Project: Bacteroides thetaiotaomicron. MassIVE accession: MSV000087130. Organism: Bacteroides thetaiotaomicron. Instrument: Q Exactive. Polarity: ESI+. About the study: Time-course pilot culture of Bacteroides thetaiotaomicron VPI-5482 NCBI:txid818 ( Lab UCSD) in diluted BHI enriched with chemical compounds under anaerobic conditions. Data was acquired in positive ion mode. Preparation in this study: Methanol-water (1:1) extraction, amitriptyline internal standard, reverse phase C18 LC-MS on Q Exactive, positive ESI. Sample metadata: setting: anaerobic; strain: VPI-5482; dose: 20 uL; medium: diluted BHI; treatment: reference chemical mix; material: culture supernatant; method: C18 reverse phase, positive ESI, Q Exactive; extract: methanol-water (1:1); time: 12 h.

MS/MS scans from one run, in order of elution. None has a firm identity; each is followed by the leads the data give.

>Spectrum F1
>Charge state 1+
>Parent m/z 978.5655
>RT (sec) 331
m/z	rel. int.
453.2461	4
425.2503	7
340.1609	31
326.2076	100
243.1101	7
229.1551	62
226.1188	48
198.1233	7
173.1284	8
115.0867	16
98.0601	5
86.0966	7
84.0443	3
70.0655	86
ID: Tentative composition C45H76N11O13+.
Peak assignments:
- 229.1551 C11H21N2O3+
- 226.1188 C10H16N3O3+
- 198.1233 C9H16N3O2+
- 173.1284 C8H17N2O2+
- 115.0867 C5H11N2O+
- 98.0601 C5H8NO+
- 86.0966 C5H12N+
- 70.0655 C4H8N+

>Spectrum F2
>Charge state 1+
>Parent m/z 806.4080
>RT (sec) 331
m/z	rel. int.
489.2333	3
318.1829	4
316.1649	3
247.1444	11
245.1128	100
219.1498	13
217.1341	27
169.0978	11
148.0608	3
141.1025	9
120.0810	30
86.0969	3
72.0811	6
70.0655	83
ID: [M+H]+ of C41H55N7O10; probably CC(NC(=O)C(NC(=O)C(N)Cc1ccccc1)C(C)C)C(=O)N1CCCC1C(=O)NC(Cc1ccccc1)C(=O)N1CCCC1C(=O)NC(CCC(=O)O)C(=O)O or a near isomer. Class: Carboxylic acids and derivatives.
Peak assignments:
- 247.1444 C14H19N2O2+
- 245.1128 C10H17N2O5+
- 219.1498 C13H19N2O+
- 217.1341 C13H17N2O+
- 169.0978 C8H13N2O2+
- 141.1025 C7H13N2O+
- 120.0810 C8H10N+
- 72.0811 C4H10N+
- 70.0655 C4H8N+
Candidates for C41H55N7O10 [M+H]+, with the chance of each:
- CC(NC(=O)C(NC(=O)C(N)Cc1ccccc1)C(C)C)C(=O)N1CCCC1C(=O)NC(Cc1ccccc1)C(=O)N1CCCC1C(=O)NC(CCC(=O)O)C(=O)O, p=74%
- something else, p=26%

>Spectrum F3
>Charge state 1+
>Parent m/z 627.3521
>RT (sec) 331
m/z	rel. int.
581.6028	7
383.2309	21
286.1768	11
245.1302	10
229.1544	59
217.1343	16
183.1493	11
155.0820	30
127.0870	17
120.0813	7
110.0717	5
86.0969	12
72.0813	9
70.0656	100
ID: [M+H]+ of C32H46N6O7; probably Isoleucine, L-prolyl-phenylalanyl-prolylglycyl-prolyl-, CCC(C)C(NC(=O)C1CCCN1C(=O)CNC(=O)C1CCCN1C(=O)C(Cc1ccccc1)NC(=O)C1CCCN1)C(=O)O or a near isomer. Class: Polypeptides.
Peak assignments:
- 286.1768 C13H24N3O4+
- 229.1544 C11H21N2O3+
- 217.1343 C13H17N2O+
- 183.1493 C10H19N2O+
- 155.0820 C7H11N2O2+
- 127.0870 C6H11N2O+
- 120.0813 C8H10N+
- 110.0717 C5H8N3+
- 86.0969 C5H12N+
- 72.0813 C4H10N+
- 70.0656 C4H8N+
Candidates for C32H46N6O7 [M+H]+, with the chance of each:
- Isoleucine, L-prolyl-phenylalanyl-prolylglycyl-prolyl-, CCC(C)C(NC(=O)C1CCCN1C(=O)CNC(=O)C1CCCN1C(=O)C(Cc1ccccc1)NC(=O)C1CCCN1)C(=O)O, p=74%
- something else, p=26%

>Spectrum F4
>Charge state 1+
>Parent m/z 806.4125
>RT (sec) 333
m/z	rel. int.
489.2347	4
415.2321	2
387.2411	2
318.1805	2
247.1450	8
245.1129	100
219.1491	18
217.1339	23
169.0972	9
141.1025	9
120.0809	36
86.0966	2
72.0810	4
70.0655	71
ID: [M+H]+ of C41H55N7O10; probably CC(NC(=O)C(NC(=O)C(N)Cc1ccccc1)C(C)C)C(=O)N1CCCC1C(=O)NC(Cc1ccccc1)C(=O)N1CCCC1C(=O)NC(CCC(=O)O)C(=O)O or a near isomer. Class: Carboxylic acids and derivatives.
Peak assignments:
- 247.1450 C14H19N2O2+
- 245.1129 C10H17N2O5+
- 219.1491 C13H19N2O+
- 217.1339 C13H17N2O+
- 169.0972 C8H13N2O2+
- 141.1025 C7H13N2O+
- 120.0809 C8H10N+
- 70.0655 C4H8N+
Candidates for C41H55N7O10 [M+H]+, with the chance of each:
- CC(NC(=O)C(NC(=O)C(N)Cc1ccccc1)C(C)C)C(=O)N1CCCC1C(=O)NC(Cc1ccccc1)C(=O)N1CCCC1C(=O)NC(CCC(=O)O)C(=O)O, p=74%
- something else, p=26%

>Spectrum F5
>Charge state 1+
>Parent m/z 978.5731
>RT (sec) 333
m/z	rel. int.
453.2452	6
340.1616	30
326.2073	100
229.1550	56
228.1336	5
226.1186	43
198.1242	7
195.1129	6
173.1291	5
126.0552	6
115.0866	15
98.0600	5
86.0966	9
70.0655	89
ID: Low-mass fragments fit 126.0552 C6H8NO2+, 115.0866 C5H11N2O+, 86.0966 C5H12N+, 70.0655 C4H8N+. Possible markers: 70.0655 (proline immonium).

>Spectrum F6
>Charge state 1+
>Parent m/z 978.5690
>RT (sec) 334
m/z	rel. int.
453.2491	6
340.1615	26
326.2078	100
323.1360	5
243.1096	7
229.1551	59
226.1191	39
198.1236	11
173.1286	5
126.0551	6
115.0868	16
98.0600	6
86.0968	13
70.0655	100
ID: Low-mass fragments fit 126.0551 C6H8NO2+, 115.0868 C5H11N2O+, 98.0600 C5H8NO+, 86.0968 C5H12N+, 70.0655 C4H8N+. Possible markers: 70.0655 (proline immonium).

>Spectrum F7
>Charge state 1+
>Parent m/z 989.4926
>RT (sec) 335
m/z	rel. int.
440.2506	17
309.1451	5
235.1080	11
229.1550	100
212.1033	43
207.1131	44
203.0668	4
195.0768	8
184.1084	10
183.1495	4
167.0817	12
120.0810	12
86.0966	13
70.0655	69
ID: Tentative composition C45H69N10O15+.
Peak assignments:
- 235.1080 C12H15N2O3+
- 229.1550 C11H21N2O3+
- 212.1033 C9H14N3O3+
- 207.1131 C11H15N2O2+
- 195.0768 C9H11N2O3+
- 184.1084 C8H14N3O2+
- 183.1495 C10H19N2O+
- 167.0817 C8H11N2O2+
- 120.0810 C8H10N+
- 86.0966 C5H12N+
- 70.0655 C4H8N+

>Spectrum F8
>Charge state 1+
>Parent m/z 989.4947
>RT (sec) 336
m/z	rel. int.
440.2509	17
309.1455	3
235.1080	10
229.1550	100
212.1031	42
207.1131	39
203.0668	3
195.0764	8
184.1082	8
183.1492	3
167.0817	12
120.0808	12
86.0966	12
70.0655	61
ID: Tentative composition C45H69N10O15+.
Peak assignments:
- 235.1080 C12H15N2O3+
- 229.1550 C11H21N2O3+
- 212.1031 C9H14N3O3+
- 207.1131 C11H15N2O2+
- 195.0764 C9H11N2O3+
- 184.1082 C8H14N3O2+
- 167.0817 C8H11N2O2+
- 120.0808 C8H10N+
- 86.0966 C5H12N+
- 70.0655 C4H8N+

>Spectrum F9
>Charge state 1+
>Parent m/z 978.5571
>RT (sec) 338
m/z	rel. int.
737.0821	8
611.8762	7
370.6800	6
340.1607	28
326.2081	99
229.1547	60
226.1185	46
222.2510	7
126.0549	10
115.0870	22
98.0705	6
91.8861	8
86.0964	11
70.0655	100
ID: Tentative composition C45H76N11O13+.
Peak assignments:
- 229.1547 C11H21N2O3+
- 226.1185 C10H16N3O3+
- 126.0549 C6H8NO2+
- 115.0870 C5H11N2O+
- 98.0705 C4H8N3+
- 86.0964 C5H12N+
- 70.0655 C4H8N+

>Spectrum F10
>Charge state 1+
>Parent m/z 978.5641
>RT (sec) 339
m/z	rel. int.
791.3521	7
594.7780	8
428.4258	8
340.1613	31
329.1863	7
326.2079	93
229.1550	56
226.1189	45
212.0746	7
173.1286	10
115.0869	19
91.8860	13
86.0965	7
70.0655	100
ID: Tentative composition C45H76N11O13+.
Peak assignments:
- 428.4258 C30H54N+
- 329.1863 C19H25N2O3+
- 229.1550 C11H21N2O3+
- 226.1189 C10H16N3O3+
- 173.1286 C8H17N2O2+
- 115.0869 C5H11N2O+
- 86.0965 C5H12N+
- 70.0655 C4H8N+

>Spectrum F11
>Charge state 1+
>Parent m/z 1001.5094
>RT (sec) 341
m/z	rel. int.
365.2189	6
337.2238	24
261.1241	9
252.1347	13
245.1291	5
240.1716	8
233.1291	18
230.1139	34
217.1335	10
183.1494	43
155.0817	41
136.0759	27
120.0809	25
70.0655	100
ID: [M+H]+ of C50H68N10O12; a weak lead is CCC(C)C(NC(=O)C1CCCN1C(=O)CNC(=O)C1CCCN1C(=O)C(Cc1ccccc1)NC(=O)C1CCCN1C(=O)C(N)Cc1ccc(O)cc1)C(=O)N1CCCC1C(=O)NC(CC(N)=O)C(=O)O or something close to it.
Peak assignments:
- 261.1241 C14H17N2O3+
- 252.1347 C12H18N3O3+
- 245.1291 C14H17N2O2+
- 240.1716 C12H22N3O2+
- 233.1291 C13H17N2O2+
- 230.1139 C9H16N3O4+
- 217.1335 C13H17N2O+
- 183.1494 C10H19N2O+
- 155.0817 C7H11N2O2+
- 136.0759 C8H10NO+
- 120.0809 C8H10N+
- 70.0655 C4H8N+
Candidates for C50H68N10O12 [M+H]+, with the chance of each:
- CCC(C)C(NC(=O)C1CCCN1C(=O)CNC(=O)C1CCCN1C(=O)C(Cc1ccccc1)NC(=O)C1CCCN1C(=O)C(N)Cc1ccc(O)cc1)C(=O)N1CCCC1C(=O)NC(CC(N)=O)C(=O)O, p=41%
- something else, p=59%

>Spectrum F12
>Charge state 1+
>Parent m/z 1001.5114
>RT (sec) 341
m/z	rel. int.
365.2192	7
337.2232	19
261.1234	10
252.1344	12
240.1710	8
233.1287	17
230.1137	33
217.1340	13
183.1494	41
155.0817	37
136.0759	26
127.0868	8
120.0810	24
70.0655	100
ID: [M+H]+ of C50H68N10O12; a weak lead is CCC(C)C(NC(=O)C1CCCN1C(=O)CNC(=O)C1CCCN1C(=O)C(Cc1ccccc1)NC(=O)C1CCCN1C(=O)C(N)Cc1ccc(O)cc1)C(=O)N1CCCC1C(=O)NC(CC(N)=O)C(=O)O or something close to it.
Peak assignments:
- 261.1234 C14H17N2O3+
- 252.1344 C12H18N3O3+
- 240.1710 C12H22N3O2+
- 233.1287 C13H17N2O2+
- 230.1137 C9H16N3O4+
- 217.1340 C13H17N2O+
- 183.1494 C10H19N2O+
- 155.0817 C7H11N2O2+
- 136.0759 C8H10NO+
- 127.0868 C6H11N2O+
- 120.0810 C8H10N+
- 70.0655 C4H8N+
Candidates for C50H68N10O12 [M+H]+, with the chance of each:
- CCC(C)C(NC(=O)C1CCCN1C(=O)CNC(=O)C1CCCN1C(=O)C(Cc1ccccc1)NC(=O)C1CCCN1C(=O)C(N)Cc1ccc(O)cc1)C(=O)N1CCCC1C(=O)NC(CC(N)=O)C(=O)O, p=41%
- something else, p=59%

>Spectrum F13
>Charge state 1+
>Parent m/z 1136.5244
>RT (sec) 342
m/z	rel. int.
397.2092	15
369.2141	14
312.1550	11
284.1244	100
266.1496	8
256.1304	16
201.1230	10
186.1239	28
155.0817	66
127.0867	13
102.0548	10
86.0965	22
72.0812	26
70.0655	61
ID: Low-mass fragments fit 155.0817 C7H11N2O2+, 127.0867 C6H11N2O+, 102.0548 C4H8NO2+, 86.0965 C5H12N+, 72.0812 C4H10N+, 70.0655 C4H8N+. Possible markers: 86.0965 (leucine or isoleucine immonium), 70.0655 (proline immonium).

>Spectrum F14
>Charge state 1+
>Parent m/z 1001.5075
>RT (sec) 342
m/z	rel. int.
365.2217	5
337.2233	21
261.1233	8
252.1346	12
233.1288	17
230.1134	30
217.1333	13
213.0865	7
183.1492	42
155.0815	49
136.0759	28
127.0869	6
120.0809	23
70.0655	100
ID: [M+H]+ of C50H68N10O12; a weak lead is CCC(C)C(NC(=O)C1CCCN1C(=O)CNC(=O)C1CCCN1C(=O)C(Cc1ccccc1)NC(=O)C1CCCN1C(=O)C(N)Cc1ccc(O)cc1)C(=O)N1CCCC1C(=O)NC(CC(N)=O)C(=O)O or something close to it.
Peak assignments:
- 261.1233 C14H17N2O3+
- 252.1346 C12H18N3O3+
- 233.1288 C13H17N2O2+
- 230.1134 C9H16N3O4+
- 217.1333 C13H17N2O+
- 213.0865 C9H13N2O4+
- 183.1492 C10H19N2O+
- 155.0815 C7H11N2O2+
- 136.0759 C8H10NO+
- 127.0869 C6H11N2O+
- 120.0809 C8H10N+
- 70.0655 C4H8N+
Candidates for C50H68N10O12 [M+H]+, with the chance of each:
- CCC(C)C(NC(=O)C1CCCN1C(=O)CNC(=O)C1CCCN1C(=O)C(Cc1ccccc1)NC(=O)C1CCCN1C(=O)C(N)Cc1ccc(O)cc1)C(=O)N1CCCC1C(=O)NC(CC(N)=O)C(=O)O, p=41%
- something else, p=59%

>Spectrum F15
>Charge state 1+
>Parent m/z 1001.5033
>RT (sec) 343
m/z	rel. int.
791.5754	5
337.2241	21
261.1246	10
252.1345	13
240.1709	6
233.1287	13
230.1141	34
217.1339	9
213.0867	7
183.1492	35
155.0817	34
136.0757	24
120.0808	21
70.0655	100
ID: [M+H]+ of C50H68N10O12; a weak lead is CCC(C)C(NC(=O)C1CCCN1C(=O)CNC(=O)C1CCCN1C(=O)C(Cc1ccccc1)NC(=O)C1CCCN1C(=O)C(N)Cc1ccc(O)cc1)C(=O)N1CCCC1C(=O)NC(CC(N)=O)C(=O)O or something close to it.
Peak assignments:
- 337.2241 C17H29N4O3+
- 261.1246 C14H17N2O3+
- 252.1345 C12H18N3O3+
- 240.1709 C12H22N3O2+
- 233.1287 C13H17N2O2+
- 217.1339 C13H17N2O+
- 213.0867 C9H13N2O4+
- 183.1492 C10H19N2O+
- 155.0817 C7H11N2O2+
- 136.0757 C8H10NO+
- 120.0808 C8H10N+
- 70.0655 C4H8N+
Candidates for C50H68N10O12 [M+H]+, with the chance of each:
- CCC(C)C(NC(=O)C1CCCN1C(=O)CNC(=O)C1CCCN1C(=O)C(Cc1ccccc1)NC(=O)C1CCCN1C(=O)C(N)Cc1ccc(O)cc1)C(=O)N1CCCC1C(=O)NC(CC(N)=O)C(=O)O, p=41%
- something else, p=59%

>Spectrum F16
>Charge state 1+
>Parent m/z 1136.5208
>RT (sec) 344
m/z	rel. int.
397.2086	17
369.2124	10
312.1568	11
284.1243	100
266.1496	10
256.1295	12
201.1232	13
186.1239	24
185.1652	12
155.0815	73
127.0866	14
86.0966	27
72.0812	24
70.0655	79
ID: Low-mass fragments fit 155.0815 C7H11N2O2+, 127.0866 C6H11N2O+, 86.0966 C5H12N+, 72.0812 C4H10N+, 70.0655 C4H8N+. Possible markers: 86.0966 (leucine or isoleucine immonium), 70.0655 (proline immonium).

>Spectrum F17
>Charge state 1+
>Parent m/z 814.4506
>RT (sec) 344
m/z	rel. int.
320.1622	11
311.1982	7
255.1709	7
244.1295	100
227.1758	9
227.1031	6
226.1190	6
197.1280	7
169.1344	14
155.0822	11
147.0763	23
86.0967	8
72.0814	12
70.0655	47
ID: Tentative composition C37H64N7O13+.
Peak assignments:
- 255.1709 C13H23N2O3+
- 227.1758 C12H23N2O2+
- 226.1190 C10H16N3O3+
- 197.1280 C10H17N2O2+
- 169.1344 C9H17N2O+
- 155.0822 C7H11N2O2+
- 147.0763 C5H11N2O3+
- 86.0967 C5H12N+
- 72.0814 C4H10N+
- 70.0655 C4H8N+

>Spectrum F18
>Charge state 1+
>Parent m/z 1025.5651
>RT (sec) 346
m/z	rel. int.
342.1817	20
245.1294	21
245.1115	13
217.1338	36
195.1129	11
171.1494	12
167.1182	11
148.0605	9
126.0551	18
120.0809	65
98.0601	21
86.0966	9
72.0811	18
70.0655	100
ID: Tentative composition C50H77N10O13+.
Peak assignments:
- 342.1817 C19H24N3O3+
- 245.1294 C14H17N2O2+
- 217.1338 C13H17N2O+
- 195.1129 C10H15N2O2+
- 171.1494 C9H19N2O+
- 167.1182 C9H15N2O+
- 148.0605 C5H10NO4+
- 126.0551 C6H8NO2+
- 120.0809 C8H10N+
- 98.0601 C5H8NO+
- 86.0966 C5H12N+
- 72.0811 C4H10N+
- 70.0655 C4H8N+

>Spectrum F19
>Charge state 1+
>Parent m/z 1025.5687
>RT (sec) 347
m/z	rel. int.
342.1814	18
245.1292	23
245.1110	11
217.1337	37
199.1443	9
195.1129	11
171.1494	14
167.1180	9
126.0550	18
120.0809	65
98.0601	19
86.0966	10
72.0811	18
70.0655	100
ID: Tentative composition C50H77N10O13+.
Peak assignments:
- 342.1814 C19H24N3O3+
- 245.1292 C14H17N2O2+
- 217.1337 C13H17N2O+
- 199.1443 C10H19N2O2+
- 195.1129 C10H15N2O2+
- 171.1494 C9H19N2O+
- 167.1180 C9H15N2O+
- 126.0550 C6H8NO2+
- 120.0809 C8H10N+
- 98.0601 C5H8NO+
- 86.0966 C5H12N+
- 72.0811 C4H10N+
- 70.0655 C4H8N+

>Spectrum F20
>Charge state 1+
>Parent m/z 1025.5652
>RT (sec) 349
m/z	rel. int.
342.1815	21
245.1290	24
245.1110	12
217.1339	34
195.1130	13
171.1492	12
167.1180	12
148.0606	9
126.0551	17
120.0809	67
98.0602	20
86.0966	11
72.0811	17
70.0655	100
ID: Tentative composition C50H77N10O13+.
Peak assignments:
- 342.1815 C19H24N3O3+
- 245.1290 C14H17N2O2+
- 217.1339 C13H17N2O+
- 195.1130 C10H15N2O2+
- 171.1492 C9H19N2O+
- 167.1180 C9H15N2O+
- 148.0606 C5H10NO4+
- 126.0551 C6H8NO2+
- 120.0809 C8H10N+
- 98.0602 C5H8NO+
- 86.0966 C5H12N+
- 72.0811 C4H10N+
- 70.0655 C4H8N+

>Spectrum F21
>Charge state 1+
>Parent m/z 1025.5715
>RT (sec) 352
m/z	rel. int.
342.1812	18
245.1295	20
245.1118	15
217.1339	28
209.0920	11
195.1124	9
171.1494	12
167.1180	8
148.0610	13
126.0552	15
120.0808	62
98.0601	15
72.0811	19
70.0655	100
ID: C50H77N10O13+; most likely C50H76N10O13 as [M+H]+. No structure assigned.
Peak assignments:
- 342.1812 C19H24N3O3+
- 245.1295 C14H17N2O2+
- 217.1339 C13H17N2O+
- 209.0920 C10H13N2O3+
- 195.1124 C10H15N2O2+
- 171.1494 C9H19N2O+
- 167.1180 C9H15N2O+
- 126.0552 C6H8NO2+
- 120.0808 C8H10N+
- 98.0601 C5H8NO+
- 72.0811 C4H10N+
- 70.0655 C4H8N+

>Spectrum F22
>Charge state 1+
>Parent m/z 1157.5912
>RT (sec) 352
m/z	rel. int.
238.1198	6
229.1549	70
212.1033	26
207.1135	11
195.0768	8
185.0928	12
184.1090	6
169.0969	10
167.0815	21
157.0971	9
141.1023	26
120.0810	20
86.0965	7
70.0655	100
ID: Tentative composition C53H81N12O17+.
Peak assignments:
- 229.1549 C11H21N2O3+
- 212.1033 C9H14N3O3+
- 207.1135 C11H15N2O2+
- 195.0768 C9H11N2O3+
- 185.0928 C8H13N2O3+
- 184.1090 C8H14N3O2+
- 169.0969 C8H13N2O2+
- 167.0815 C8H11N2O2+
- 157.0971 C7H13N2O2+
- 141.1023 C7H13N2O+
- 120.0810 C8H10N+
- 86.0965 C5H12N+
- 70.0655 C4H8N+

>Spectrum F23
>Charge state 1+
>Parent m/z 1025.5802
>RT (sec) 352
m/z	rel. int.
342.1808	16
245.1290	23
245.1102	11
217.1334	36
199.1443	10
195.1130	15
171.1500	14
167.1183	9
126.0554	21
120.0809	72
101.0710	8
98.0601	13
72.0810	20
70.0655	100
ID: Low-mass fragments fit 171.1500 C9H19N2O+, 167.1183 C9H15N2O+, 126.0554 C6H8NO2+, 120.0809 C8H10N+, 101.0710 C4H9N2O+, 98.0601 C5H8NO+, 72.0810 C4H10N+, 70.0655 C4H8N+. Possible markers: 120.0809 (phenylalanine immonium), 70.0655 (proline immonium).

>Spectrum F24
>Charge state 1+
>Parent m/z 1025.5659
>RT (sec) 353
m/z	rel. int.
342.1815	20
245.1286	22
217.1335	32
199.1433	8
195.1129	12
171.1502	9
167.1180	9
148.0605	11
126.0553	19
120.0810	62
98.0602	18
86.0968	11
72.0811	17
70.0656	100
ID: C50H77N10O13+; most likely C50H76N10O13 as [M+H]+. No structure assigned.
Peak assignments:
- 342.1815 C19H24N3O3+
- 245.1286 C14H17N2O2+
- 217.1335 C13H17N2O+
- 195.1129 C10H15N2O2+
- 171.1502 C9H19N2O+
- 167.1180 C9H15N2O+
- 148.0605 C5H10NO4+
- 126.0553 C6H8NO2+
- 120.0810 C8H10N+
- 98.0602 C5H8NO+
- 86.0968 C5H12N+
- 72.0811 C4H10N+
- 70.0656 C4H8N+

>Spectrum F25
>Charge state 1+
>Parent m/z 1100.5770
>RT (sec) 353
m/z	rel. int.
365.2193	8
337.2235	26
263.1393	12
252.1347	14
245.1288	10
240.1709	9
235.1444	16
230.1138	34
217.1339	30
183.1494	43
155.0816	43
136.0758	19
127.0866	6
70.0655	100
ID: [M+H]+ of C55H77N11O13; a weak lead is CCC(C)C(NC(=O)C1CCCN1C(=O)CNC(=O)C1CCCN1C(=O)C(Cc1ccccc1)NC(=O)C1CCCN1C(=O)C(Cc1ccc(O)cc1)NC(=O)C(N)C(C)C)C(=O)N1CCCC1C(=O)NC(CC(N)=O)C(=O)O or something close to it. Class: Carboxylic acids and derivatives.
Peak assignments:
- 263.1393 C14H19N2O3+
- 252.1347 C12H18N3O3+
- 245.1288 C14H17N2O2+
- 240.1709 C12H22N3O2+
- 235.1444 C13H19N2O2+
- 230.1138 C9H16N3O4+
- 217.1339 C13H17N2O+
- 183.1494 C10H19N2O+
- 155.0816 C7H11N2O2+
- 136.0758 C8H10NO+
- 127.0866 C6H11N2O+
- 70.0655 C4H8N+
Candidates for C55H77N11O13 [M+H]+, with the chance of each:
- CCC(C)C(NC(=O)C1CCCN1C(=O)CNC(=O)C1CCCN1C(=O)C(Cc1ccccc1)NC(=O)C1CCCN1C(=O)C(Cc1ccc(O)cc1)NC(=O)C(N)C(C)C)C(=O)N1CCCC1C(=O)NC(CC(N)=O)C(=O)O, p=56%
- something else, p=44%

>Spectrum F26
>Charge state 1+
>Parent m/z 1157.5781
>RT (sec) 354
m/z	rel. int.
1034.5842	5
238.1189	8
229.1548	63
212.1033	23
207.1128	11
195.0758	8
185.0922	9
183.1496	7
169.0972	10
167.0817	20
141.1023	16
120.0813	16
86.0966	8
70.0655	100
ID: Tentative composition C53H81N12O17+.
Peak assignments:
- 238.1189 C11H16N3O3+
- 229.1548 C11H21N2O3+
- 212.1033 C9H14N3O3+
- 207.1128 C11H15N2O2+
- 195.0758 C9H11N2O3+
- 185.0922 C8H13N2O3+
- 183.1496 C10H19N2O+
- 169.0972 C8H13N2O2+
- 167.0817 C8H11N2O2+
- 141.1023 C7H13N2O+
- 120.0813 C8H10N+
- 86.0966 C5H12N+
- 70.0655 C4H8N+

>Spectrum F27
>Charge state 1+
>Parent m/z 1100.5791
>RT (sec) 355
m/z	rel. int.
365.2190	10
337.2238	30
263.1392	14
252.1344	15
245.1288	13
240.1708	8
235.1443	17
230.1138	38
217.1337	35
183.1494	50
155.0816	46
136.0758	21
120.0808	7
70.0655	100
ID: [M+H]+ of C55H77N11O13; a weak lead is CCC(C)C(NC(=O)C1CCCN1C(=O)CNC(=O)C1CCCN1C(=O)C(Cc1ccccc1)NC(=O)C1CCCN1C(=O)C(Cc1ccc(O)cc1)NC(=O)C(N)C(C)C)C(=O)N1CCCC1C(=O)NC(CC(N)=O)C(=O)O or something close to it. Class: Carboxylic acids and derivatives.
Peak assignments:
- 263.1392 C14H19N2O3+
- 252.1344 C12H18N3O3+
- 245.1288 C14H17N2O2+
- 240.1708 C12H22N3O2+
- 235.1443 C13H19N2O2+
- 230.1138 C9H16N3O4+
- 217.1337 C13H17N2O+
- 183.1494 C10H19N2O+
- 155.0816 C7H11N2O2+
- 136.0758 C8H10NO+
- 120.0808 C8H10N+
- 70.0655 C4H8N+
Candidates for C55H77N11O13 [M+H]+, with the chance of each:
- CCC(C)C(NC(=O)C1CCCN1C(=O)CNC(=O)C1CCCN1C(=O)C(Cc1ccccc1)NC(=O)C1CCCN1C(=O)C(Cc1ccc(O)cc1)NC(=O)C(N)C(C)C)C(=O)N1CCCC1C(=O)NC(CC(N)=O)C(=O)O, p=56%
- something else, p=44%

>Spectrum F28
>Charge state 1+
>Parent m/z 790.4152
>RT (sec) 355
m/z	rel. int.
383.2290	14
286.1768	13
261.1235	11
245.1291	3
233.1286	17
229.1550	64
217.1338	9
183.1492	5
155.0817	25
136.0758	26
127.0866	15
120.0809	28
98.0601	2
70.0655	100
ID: [M+H]+ of C41H55N7O9; a weak lead is CCC(C)C(NC(=O)C1CCCN1C(=O)CNC(=O)C1CCCN1C(=O)C(Cc1ccccc1)NC(=O)C1CCCN1C(=O)C(N)Cc1ccc(O)cc1)C(=O)O or something close to it.
Peak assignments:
- 261.1235 C14H17N2O3+
- 233.1286 C13H17N2O2+
- 229.1550 C11H21N2O3+
- 217.1338 C13H17N2O+
- 183.1492 C10H19N2O+
- 155.0817 C7H11N2O2+
- 136.0758 C8H10NO+
- 127.0866 C6H11N2O+
- 120.0809 C8H10N+
- 70.0655 C4H8N+
Candidates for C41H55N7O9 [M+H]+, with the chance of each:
- CCC(C)C(NC(=O)C1CCCN1C(=O)CNC(=O)C1CCCN1C(=O)C(Cc1ccccc1)NC(=O)C1CCCN1C(=O)C(N)Cc1ccc(O)cc1)C(=O)O, p=70%
- CC(C)CC(NC(=O)C1CCCN1C(=O)CNC(=O)C1CCCN1C(=O)C(Cc1ccccc1)NC(=O)C1CCCN1C(=O)C(N)Cc1ccc(O)cc1)C(=O)O (in silico), p=3%
- something else, p=27%

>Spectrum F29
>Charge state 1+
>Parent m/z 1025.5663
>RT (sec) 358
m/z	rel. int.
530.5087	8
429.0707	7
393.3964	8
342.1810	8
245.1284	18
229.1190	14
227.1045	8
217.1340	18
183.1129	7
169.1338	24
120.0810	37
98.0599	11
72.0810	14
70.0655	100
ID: Tentative composition C50H77N10O13+.
Peak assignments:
- 393.3964 C24H49N4+
- 342.1810 C19H24N3O3+
- 245.1284 C14H17N2O2+
- 227.1045 C11H11N6+
- 217.1340 C13H17N2O+
- 183.1129 C9H15N2O2+
- 169.1338 C9H17N2O+
- 120.0810 C8H10N+
- 98.0599 C5H8NO+
- 72.0810 C4H10N+
- 70.0655 C4H8N+
